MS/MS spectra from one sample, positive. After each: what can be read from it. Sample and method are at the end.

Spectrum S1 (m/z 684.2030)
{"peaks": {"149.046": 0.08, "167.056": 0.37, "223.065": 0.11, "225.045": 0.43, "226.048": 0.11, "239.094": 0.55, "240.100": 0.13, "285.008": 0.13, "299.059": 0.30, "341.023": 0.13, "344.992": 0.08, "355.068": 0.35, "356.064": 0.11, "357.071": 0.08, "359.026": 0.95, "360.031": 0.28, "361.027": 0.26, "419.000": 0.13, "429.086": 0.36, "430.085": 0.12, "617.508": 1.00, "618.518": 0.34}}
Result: Likely siloxane background ion. Retention 10.3 min.

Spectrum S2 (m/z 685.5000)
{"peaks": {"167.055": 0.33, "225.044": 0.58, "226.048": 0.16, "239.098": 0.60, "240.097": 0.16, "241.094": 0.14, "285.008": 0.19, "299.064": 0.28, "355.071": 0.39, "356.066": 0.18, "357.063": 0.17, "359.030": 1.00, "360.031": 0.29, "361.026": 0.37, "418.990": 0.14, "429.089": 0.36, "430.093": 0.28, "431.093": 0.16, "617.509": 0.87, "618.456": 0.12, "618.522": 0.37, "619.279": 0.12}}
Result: Likely siloxane background ion. A better scan would help confirm this. Retention 10.4 min.

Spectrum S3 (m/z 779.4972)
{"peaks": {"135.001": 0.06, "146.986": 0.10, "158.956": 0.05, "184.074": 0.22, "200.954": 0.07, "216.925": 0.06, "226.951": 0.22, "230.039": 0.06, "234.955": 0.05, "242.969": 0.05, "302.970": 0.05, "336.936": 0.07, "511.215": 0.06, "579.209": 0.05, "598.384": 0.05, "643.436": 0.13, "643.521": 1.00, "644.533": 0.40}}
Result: Tentative composition C42H77KO8P+. This ion alone may not settle the call. Retention 10.4 min.

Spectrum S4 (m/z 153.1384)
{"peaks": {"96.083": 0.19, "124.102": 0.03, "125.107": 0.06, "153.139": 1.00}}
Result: The ion is C9H17N2+. Retention 10.5 min.

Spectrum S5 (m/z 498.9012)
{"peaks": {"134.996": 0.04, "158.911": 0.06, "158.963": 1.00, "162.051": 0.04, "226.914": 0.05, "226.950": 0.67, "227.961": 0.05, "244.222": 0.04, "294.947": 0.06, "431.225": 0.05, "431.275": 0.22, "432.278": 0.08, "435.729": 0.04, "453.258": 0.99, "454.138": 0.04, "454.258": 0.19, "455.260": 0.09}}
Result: Likely inorganic or metal-containing ion. A better scan would help confirm this. Retention 10.5 min.

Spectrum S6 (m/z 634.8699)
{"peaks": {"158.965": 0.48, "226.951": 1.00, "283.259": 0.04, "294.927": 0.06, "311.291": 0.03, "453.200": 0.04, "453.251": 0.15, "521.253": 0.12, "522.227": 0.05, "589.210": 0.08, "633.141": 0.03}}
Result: Likely inorganic or metal-containing ion. Retention 10.6 min.

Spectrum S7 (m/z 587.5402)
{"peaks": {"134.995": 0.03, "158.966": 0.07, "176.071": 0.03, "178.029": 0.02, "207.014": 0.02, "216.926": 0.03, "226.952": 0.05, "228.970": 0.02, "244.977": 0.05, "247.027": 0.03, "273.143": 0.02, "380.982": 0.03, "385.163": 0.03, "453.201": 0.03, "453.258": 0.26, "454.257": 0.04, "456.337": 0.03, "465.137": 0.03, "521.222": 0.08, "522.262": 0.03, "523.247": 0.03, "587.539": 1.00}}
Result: Likely inorganic or metal-containing ion. A better scan would help confirm this. Retention 10.6 min.

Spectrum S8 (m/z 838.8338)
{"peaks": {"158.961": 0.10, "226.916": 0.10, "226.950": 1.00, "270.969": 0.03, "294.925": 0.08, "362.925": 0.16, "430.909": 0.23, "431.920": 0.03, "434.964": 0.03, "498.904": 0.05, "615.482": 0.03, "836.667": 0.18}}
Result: Likely salt cluster ion: C12H8O20F6Na11+. Retention 10.6 min.

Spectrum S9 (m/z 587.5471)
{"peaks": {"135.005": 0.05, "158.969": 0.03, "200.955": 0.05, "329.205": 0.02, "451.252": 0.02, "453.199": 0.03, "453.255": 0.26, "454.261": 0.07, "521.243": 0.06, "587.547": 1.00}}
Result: Likely inorganic or metal-containing ion. A better scan would help confirm this. Retention 10.6 min.

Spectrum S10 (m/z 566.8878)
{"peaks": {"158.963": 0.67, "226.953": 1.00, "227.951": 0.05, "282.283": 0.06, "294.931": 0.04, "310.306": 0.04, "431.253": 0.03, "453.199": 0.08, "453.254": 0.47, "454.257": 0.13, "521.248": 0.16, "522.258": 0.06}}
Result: Likely salt cluster ion: C8O8F12Na5+. Retention 10.6 min.

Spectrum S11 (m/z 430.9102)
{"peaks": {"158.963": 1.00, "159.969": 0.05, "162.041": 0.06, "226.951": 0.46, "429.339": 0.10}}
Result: Likely salt cluster ion: C6O6F9Na4+. Retention 10.7 min.

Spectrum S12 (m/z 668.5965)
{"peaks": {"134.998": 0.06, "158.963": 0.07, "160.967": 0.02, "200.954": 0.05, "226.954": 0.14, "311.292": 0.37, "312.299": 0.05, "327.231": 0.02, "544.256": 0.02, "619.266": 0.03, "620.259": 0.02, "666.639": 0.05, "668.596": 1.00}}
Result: Likely inorganic or metal-containing ion. Retention 10.7 min.

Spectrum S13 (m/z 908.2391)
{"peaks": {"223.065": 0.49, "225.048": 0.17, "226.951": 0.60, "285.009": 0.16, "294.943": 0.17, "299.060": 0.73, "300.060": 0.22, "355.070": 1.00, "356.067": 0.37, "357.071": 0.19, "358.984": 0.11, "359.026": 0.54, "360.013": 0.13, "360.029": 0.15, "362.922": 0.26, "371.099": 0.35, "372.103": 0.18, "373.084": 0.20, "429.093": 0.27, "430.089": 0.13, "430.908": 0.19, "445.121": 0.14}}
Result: Likely siloxane background ion. Retention 10.7 min.

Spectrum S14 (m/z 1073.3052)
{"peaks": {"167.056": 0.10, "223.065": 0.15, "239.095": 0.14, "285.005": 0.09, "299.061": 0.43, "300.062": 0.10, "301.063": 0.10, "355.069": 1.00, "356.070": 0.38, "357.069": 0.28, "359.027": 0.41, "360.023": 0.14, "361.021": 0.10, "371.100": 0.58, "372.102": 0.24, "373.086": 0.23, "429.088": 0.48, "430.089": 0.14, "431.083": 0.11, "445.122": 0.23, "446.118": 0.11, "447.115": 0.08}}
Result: Likely siloxane background ion. Retention 10.9 min.

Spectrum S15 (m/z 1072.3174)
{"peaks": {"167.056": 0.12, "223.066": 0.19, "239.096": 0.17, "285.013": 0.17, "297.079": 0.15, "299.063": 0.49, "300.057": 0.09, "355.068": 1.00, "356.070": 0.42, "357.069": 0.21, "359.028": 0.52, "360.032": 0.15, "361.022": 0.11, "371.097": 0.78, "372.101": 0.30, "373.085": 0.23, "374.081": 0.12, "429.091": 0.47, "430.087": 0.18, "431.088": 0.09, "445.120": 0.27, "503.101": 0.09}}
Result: Likely siloxane background ion. Retention 10.9 min.

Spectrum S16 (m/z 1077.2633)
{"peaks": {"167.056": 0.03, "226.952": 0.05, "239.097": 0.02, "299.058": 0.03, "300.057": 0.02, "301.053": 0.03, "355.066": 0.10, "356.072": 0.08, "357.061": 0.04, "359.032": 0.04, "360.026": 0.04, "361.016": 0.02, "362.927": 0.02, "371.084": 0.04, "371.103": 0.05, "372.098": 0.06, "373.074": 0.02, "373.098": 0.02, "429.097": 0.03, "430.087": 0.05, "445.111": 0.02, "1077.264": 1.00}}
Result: Likely siloxane background ion. A better scan would help confirm this. Retention 11.0 min.

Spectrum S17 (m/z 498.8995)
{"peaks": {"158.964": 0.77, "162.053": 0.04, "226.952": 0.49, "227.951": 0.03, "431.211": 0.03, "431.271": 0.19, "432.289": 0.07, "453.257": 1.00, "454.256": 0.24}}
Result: Likely inorganic or metal-containing ion. A better scan would help confirm this. Retention 11.0 min.

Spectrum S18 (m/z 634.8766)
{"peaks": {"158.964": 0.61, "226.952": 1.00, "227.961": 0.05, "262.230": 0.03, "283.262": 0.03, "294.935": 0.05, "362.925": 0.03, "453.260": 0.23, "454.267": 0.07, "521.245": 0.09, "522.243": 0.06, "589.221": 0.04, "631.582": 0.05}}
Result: Likely inorganic or metal-containing ion. A better scan would help confirm this. Retention 11.1 min.

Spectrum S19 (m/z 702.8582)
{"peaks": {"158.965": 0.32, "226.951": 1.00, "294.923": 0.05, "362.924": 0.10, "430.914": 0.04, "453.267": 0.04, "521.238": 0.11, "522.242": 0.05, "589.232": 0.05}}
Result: Likely salt cluster ion: C7H14O21P2Na9+. A better scan would help confirm this. Retention 11.1 min.

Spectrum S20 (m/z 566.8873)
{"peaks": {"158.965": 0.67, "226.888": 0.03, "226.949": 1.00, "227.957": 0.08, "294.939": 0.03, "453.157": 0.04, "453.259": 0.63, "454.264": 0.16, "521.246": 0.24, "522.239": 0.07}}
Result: Likely salt cluster ion: C8O8F12Na5+. Retention 11.2 min.

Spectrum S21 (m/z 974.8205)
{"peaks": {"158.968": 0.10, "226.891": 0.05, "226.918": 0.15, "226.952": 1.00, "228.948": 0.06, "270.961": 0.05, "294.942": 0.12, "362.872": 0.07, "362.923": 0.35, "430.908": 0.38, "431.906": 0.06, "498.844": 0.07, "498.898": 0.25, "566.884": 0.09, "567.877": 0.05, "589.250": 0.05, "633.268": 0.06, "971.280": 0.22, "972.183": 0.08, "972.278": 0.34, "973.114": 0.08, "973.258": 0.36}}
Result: Tentative composition C63H108NO6+. A better scan would help confirm this. Much of the strong signal is not assigned to this ion. Retention 11.3 min.

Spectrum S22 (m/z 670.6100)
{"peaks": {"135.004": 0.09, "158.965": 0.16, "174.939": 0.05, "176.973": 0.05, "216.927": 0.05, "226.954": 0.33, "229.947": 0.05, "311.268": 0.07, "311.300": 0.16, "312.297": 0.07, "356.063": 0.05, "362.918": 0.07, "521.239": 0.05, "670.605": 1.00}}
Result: Likely inorganic or metal-containing ion. A better scan would help confirm this. Retention 11.4 min.

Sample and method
Source given for the study: animalia
Instrument: maXis
Preparation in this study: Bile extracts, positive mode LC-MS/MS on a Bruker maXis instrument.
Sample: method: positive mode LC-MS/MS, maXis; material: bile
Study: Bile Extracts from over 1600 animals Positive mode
